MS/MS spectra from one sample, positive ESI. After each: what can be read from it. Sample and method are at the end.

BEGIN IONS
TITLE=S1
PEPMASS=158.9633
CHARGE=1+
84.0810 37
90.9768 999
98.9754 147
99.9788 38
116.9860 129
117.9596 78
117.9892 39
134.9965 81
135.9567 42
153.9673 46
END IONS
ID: Reads as inorganic or metal-containing ion. tR 1.0 min.

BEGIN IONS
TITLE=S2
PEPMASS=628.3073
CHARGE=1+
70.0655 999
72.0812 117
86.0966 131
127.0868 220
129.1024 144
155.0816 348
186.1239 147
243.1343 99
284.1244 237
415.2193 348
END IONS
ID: Ion formula probably C25H42N9O10+. This scan alone may not settle the call. tR 1.1 min.
Peaks: 284.1244 C12H18N3O5+; 243.1343 C11H19N2O4+; 186.1239 C8H16N3O2+; 155.0816 C7H11N2O2+; 129.1024 C6H13N2O+; 127.0868 C6H11N2O+; 86.0966 C5H12N+; 72.0812 C4H10N+; 70.0655 C4H8N+

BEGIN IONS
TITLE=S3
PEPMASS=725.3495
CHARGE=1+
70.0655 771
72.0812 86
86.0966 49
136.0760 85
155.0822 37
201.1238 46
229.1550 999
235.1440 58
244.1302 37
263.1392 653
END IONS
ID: Formula candidates: C35H53N2O14+ (84% of fragment height). Small ions: 136.0760 C8H10NO+, 72.0812 C4H10N+, 70.0655 C4H8N+. Possible markers: 70.0655 (proline immonium). tR 5.0 min.

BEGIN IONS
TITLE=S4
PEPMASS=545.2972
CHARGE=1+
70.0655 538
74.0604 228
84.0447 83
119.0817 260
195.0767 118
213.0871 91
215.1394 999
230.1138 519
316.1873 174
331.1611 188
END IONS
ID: Formula candidates: C28H41N4O7+ (100% of fragment height). If right, neutral C28H40N4O7, [M+H]+. Under C28H41N4O7+: fragments: 331.1611 C13H23N4O6+, 316.1873 C14H26N3O5+, 230.1138 C9H16N3O4+, 215.1394 C10H19N2O3+, 213.0871 C9H13N2O4+, 195.0767 C9H11N2O3+, 119.0817 C4H11N2O2+, 84.0447 C4H6NO+, 74.0604 C3H8NO+, 70.0655 C4H8N+. tR 1.8 min.

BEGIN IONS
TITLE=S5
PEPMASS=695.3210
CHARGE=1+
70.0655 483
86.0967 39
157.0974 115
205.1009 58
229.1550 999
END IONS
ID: Small ions: 157.0974 C7H13N2O2+, 70.0655 C4H8N+. Possible markers: 70.0655 (proline immonium). tR 4.8 min.

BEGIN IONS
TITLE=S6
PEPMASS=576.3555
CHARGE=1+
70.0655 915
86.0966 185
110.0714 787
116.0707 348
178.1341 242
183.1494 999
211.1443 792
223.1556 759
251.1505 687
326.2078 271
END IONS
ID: Small ions: 116.0707 C5H10NO2+, 110.0714 C5H8N3+, 86.0966 C5H12N+, 70.0655 C4H8N+. Possible markers: 110.0714 (histidine immonium), 86.0966 (leucine or isoleucine immonium), 70.0655 (proline immonium). tR 4.6 min.

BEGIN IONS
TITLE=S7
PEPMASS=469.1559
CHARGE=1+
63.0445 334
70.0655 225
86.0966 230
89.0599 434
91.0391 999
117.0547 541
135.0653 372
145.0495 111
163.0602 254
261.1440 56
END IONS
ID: Mass differences fit C12H20O10 to 145.0495. Small ions: 163.0602 C6H11O5+, 145.0495 C6H9O4+, 135.0653 C5H11O4+, 117.0547 C5H9O3+, 91.0391 C3H7O3+, 89.0599 C4H9O2+, 86.0966 C5H12N+, 70.0655 C4H8N+, 63.0445 C2H7O2+. Possible markers: 163.0602 (hexose oxonium), 89.0599 (polyethylene glycol unit), 86.0966 (leucine or isoleucine immonium). tR 4.9 min.

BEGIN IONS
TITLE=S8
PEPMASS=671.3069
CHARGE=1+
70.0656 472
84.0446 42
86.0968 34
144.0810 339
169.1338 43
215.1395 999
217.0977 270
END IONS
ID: Small ions: 144.0810 C10H10N+, 70.0656 C4H8N+. Possible markers: 70.0656 (proline immonium). tR 4.1 min.

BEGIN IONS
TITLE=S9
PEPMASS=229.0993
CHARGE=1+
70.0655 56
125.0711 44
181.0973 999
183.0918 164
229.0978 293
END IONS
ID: Ion C13H13N2O2+, likely [M+H]+ of C13H12N2O2; structure open. tR 4.8 min.

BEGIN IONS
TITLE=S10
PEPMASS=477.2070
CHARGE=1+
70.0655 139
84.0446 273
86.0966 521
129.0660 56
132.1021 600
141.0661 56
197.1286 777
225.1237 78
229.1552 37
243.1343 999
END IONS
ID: Formula candidates: C20H33N2O11+ (100% of fragment height). Small ions: 141.0661 C6H9N2O2+, 132.1021 C6H14NO2+, 129.0660 C5H9N2O2+, 86.0966 C5H12N+, 84.0446 C4H6NO+, 70.0655 C4H8N+. Possible markers: 86.0966 (leucine or isoleucine immonium), 84.0446 (glutamate or glutamine fragment). tR 4.9 min.

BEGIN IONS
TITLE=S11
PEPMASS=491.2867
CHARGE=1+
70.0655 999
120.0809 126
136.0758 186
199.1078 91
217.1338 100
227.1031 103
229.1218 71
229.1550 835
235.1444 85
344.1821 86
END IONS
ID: Ion C25H39N4O6+, likely [M+H]+ of C25H38N4O6; structure open. tR 5.3 min.
Peaks: 344.1821 C15H26N3O6+; 235.1444 C13H19N2O2+; 229.1550 C11H21N2O3+; 229.1218 C15H17O2+; 227.1031 C10H15N2O4+; 217.1338 C13H17N2O+; 199.1078 C9H15N2O3+; 136.0758 C8H10NO+; 120.0809 C8H10N+; 70.0655 C4H8N+
Chance of each structure for C25H38N4O6 [M+H]+: tyrosyl-l-valyl-l-prolyl-l-leucine, CC(C)CC(NC(=O)C1CCCN1C(=O)C(NC(=O)C(N)Cc1ccc(O)cc1)C(C)C)C(=O)O, p=0.18; CCC(C)C(NC(=O)C1CCCN1C(=O)C(NC(=O)C(N)Cc1ccc(O)cc1)C(C)C)C(=O)O (in silico), p=0.03; something else, p=0.79

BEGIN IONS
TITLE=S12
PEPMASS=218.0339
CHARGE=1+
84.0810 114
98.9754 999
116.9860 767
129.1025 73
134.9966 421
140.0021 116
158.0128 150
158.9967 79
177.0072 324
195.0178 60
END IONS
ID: Reads as inorganic or metal-containing ion. tR 1.0 min.

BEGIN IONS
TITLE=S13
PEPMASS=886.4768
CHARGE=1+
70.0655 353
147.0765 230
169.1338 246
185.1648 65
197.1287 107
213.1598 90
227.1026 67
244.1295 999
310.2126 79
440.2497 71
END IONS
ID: Small ions: 169.1338 C9H17N2O+, 147.0765 C5H11N2O3+, 70.0655 C4H8N+. Possible markers: 70.0655 (proline immonium). tR 4.9 min.

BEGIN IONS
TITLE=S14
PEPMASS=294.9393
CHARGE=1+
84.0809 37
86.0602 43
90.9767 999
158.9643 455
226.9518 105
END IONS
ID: Reads as inorganic or metal-containing ion. tR 1.1 min.

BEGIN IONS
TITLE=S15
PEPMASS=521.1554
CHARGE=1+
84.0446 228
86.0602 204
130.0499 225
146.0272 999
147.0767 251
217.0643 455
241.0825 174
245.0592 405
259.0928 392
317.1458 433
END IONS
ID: Small ions: 147.0767 C5H11N2O3+, 130.0499 C5H8NO3+, 86.0602 C4H8NO+, 84.0446 C4H6NO+. Possible markers: 84.0446 (glutamate or glutamine fragment). tR 2.8 min.

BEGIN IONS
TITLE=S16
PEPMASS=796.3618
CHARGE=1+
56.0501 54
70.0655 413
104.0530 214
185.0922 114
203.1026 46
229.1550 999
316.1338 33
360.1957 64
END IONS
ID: Small ions: 70.0655 C4H8N+, 56.0501 C3H6N+. Possible markers: 70.0655 (proline immonium). tR 5.0 min.

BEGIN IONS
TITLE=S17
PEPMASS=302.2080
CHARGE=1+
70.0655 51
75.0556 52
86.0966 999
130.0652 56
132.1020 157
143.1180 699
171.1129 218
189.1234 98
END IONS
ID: [M+H]+ of C14H27N3O4; a weak lead is Gly-Leu-Ile, CCC(C)C(NC(=O)C(CC(C)C)NC(=O)CN)C(=O)O or something close to it. tR 4.7 min.
Peaks: 189.1234 C8H17N2O3+; 171.1129 C8H15N2O2+; 143.1180 C7H15N2O+; 132.1020 C6H14NO2+; 130.0652 C9H8N+; 86.0966 C5H12N+; 75.0556 C2H7N2O+; 70.0655 C4H8N+
Chance of each structure for C14H27N3O4 [M+H]+: Gly-Ile-Ile, CCC(C)C(NC(=O)C(NC(=O)CN)C(C)CC)C(=O)O, p=0.17; Gly-Leu-Ile, CCC(C)C(NC(=O)C(CC(C)C)NC(=O)CN)C(=O)O, p=0.05; Gly-Ile-Leu, CCC(C)C(NC(=O)CN)C(=O)NC(CC(C)C)C(=O)O, p=0.04; something else, p=0.74

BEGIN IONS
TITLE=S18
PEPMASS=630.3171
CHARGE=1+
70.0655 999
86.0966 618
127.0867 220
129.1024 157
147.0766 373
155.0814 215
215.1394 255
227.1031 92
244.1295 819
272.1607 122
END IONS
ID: Small ions: 155.0814 C7H11N2O2+, 147.0766 C5H11N2O3+, 129.1024 C6H13N2O+, 127.0867 C6H11N2O+, 86.0966 C5H12N+, 70.0655 C4H8N+. Possible markers: 86.0966 (leucine or isoleucine immonium), 70.0655 (proline immonium). tR 4.5 min.

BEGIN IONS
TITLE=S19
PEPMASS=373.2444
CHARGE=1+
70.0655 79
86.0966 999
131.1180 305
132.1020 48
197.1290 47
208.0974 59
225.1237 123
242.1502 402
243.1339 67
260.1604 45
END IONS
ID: [M+H]+ of C17H32N4O5; a weak lead is Gln-Leu-Ile, CCC(C)C(NC(=O)C(CC(C)C)NC(=O)C(N)CCC(N)=O)C(=O)O or something close to it. tR 4.9 min.
Peaks: 260.1604 C11H22N3O4+; 243.1339 C11H19N2O4+; 242.1502 C11H20N3O3+; 225.1237 C11H17N2O3+; 197.1290 C10H17N2O2+; 132.1020 C6H14NO2+; 131.1180 C6H15N2O+; 86.0966 C5H12N+; 70.0655 C4H8N+

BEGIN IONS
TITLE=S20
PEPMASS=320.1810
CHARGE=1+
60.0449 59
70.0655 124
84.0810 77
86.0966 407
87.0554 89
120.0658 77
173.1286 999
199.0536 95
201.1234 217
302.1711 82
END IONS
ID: Ion C13H26N3O6+, likely [M+H]+ of C13H25N3O6; structure open. Class: Polypeptides. tR 1.5 min.
Peaks: 302.1711 C13H24N3O5+ (H2O lost); 201.1234 C9H17N2O3+; 173.1286 C8H17N2O2+; 120.0658 C4H10NO3+; 87.0554 C3H7N2O+; 86.0966 C5H12N+; 84.0810 C5H10N+; 70.0655 C4H8N+; 60.0449 C2H6NO+
Chance of each structure for C13H25N3O6 [M+H]+: Ser-Ile-Thr, CCC(C)C(NC(=O)C(N)CO)C(=O)NC(C(=O)O)C(C)O, p=0.30; Ser-Leu-Thr, CC(C)CC(NC(=O)C(N)CO)C(=O)NC(C(=O)O)C(C)O, p=0.07; something else, p=0.63

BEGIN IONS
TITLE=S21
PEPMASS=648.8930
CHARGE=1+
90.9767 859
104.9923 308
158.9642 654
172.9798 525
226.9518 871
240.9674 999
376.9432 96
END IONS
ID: Reads as inorganic or metal-containing ion. tR 1.1 min.

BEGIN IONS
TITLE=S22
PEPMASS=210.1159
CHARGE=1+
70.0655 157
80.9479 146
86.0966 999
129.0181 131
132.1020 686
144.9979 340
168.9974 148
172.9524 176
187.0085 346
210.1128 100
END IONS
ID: Small ions: 132.1020 C6H14NO2+, 86.0966 C5H12N+. Possible markers: 86.0966 (leucine or isoleucine immonium). tR 1.3 min.

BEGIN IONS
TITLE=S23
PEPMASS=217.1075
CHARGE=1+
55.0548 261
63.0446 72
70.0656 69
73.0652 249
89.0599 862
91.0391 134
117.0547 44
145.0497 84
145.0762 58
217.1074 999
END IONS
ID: Formula candidates: C10H17O5+ (79% of fragment height). If right, neutral C10H16O5, [M+H]+. Under C10H17O5+: peaks explained: 145.0497 C6H9O4+, 117.0547 C5H9O3+, 91.0391 C3H7O3+, 89.0599 C4H9O2+, 73.0652 C4H9O+, 63.0446 C2H7O2+, 55.0548 C4H7+. Mass differences fit C6H10O5 to 55.0548. tR 5.3 min.

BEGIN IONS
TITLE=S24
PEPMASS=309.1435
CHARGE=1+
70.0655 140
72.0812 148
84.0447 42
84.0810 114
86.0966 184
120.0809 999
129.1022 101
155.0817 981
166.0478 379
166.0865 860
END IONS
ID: Ion C15H21N2O5+, likely [M+H]+ of C15H20N2O5; structure open. Class: Carboxylic acids and derivatives. tR 1.6 min.
Peaks: 166.0865 C9H12NO2+; 155.0817 C7H11N2O2+; 129.1022 C6H13N2O+; 120.0809 C8H10N+; 86.0966 C5H12N+; 84.0810 C5H10N+; 84.0447 C4H6NO+; 72.0812 C4H10N+; 70.0655 C4H8N+

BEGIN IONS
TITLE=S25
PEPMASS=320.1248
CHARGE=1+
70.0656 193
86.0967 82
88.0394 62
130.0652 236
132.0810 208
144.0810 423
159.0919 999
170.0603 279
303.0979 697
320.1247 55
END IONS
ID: Likely Tryptophyl-Aspartate, NC(Cc1c[nH]c2ccccc12)C(=O)NC(CC(=O)O)C(=O)O or a close isomer (C15H17N3O5, [M+H]+). Class: Carboxylic acids and derivatives. tR 2.1 min.
Peaks: 320.1247 precursor; 303.0979 C15H15N2O5+ (NH3 lost); 170.0603 C11H8NO+; 159.0919 C10H11N2+; 144.0810 C10H10N+; 132.0810 C9H10N+; 130.0652 C9H8N+; 88.0394 C3H6NO2+; 86.0967 C5H12N+; 70.0656 C4H8N+
Chance of each structure for C15H17N3O5 [M+H]+: Tryptophyl-Aspartate, NC(Cc1c[nH]c2ccccc12)C(=O)NC(CC(=O)O)C(=O)O, p=0.70; something else, p=0.30

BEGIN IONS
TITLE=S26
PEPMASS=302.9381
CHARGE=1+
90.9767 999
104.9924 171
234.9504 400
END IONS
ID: Reads as inorganic or metal-containing ion. tR 1.0 min.

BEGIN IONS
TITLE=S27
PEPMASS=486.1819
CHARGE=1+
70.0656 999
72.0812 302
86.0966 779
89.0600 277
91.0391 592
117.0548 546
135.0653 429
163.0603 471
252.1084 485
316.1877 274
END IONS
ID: Ion C18H32NO14+, likely [2M+NH4]+ of C9H14O7; structure open. This ion alone may not settle the call. tR 5.0 min.
Peaks: 252.1084 C9H18NO7+; 163.0603 C6H11O5+; 135.0653 C5H11O4+; 117.0548 C5H9O3+; 91.0391 C3H7O3+; 89.0600 C4H9O2+; 86.0966 C5H12N+; 72.0812 C4H10N+; 70.0656 C4H8N+

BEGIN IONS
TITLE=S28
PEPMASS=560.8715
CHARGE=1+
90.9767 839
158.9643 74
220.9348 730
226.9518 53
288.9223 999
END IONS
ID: Reads as inorganic or metal-containing ion. tR 1.0 min.

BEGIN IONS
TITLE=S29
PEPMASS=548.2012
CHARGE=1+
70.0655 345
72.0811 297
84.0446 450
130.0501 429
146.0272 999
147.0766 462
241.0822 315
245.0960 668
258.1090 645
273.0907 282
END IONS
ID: Ion C21H34N5O10S+, likely [M+H]+ of C21H33N5O10S; structure open. tR 4.5 min.
Peaks: 258.1090 C10H16N3O5+; 241.0822 C10H13N2O5+; 147.0766 C5H11N2O3+; 146.0272 C5H8NO2S+; 130.0501 C5H8NO3+; 84.0446 C4H6NO+; 72.0811 C4H10N+; 70.0655 C4H8N+

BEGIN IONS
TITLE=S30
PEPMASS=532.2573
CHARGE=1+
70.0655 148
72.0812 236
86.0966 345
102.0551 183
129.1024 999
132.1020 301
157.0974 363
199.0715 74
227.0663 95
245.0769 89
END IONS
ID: Small ions: 157.0974 C7H13N2O2+, 132.1020 C6H14NO2+, 129.1024 C6H13N2O+, 102.0551 C4H8NO2+, 86.0966 C5H12N+, 72.0812 C4H10N+, 70.0655 C4H8N+. Possible markers: 86.0966 (leucine or isoleucine immonium). tR 4.5 min.

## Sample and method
Source given for the study: 818|Bacteroides thetaiotaomicron
Acquired on: Q Exactive
Sample metadata: extract: C18 SPE, methanol-water (1:1); treatment: Pickles extract; method: C18 reverse phase, positive mode, Q Exactive; time: 0 h; medium: PSB
Dataset: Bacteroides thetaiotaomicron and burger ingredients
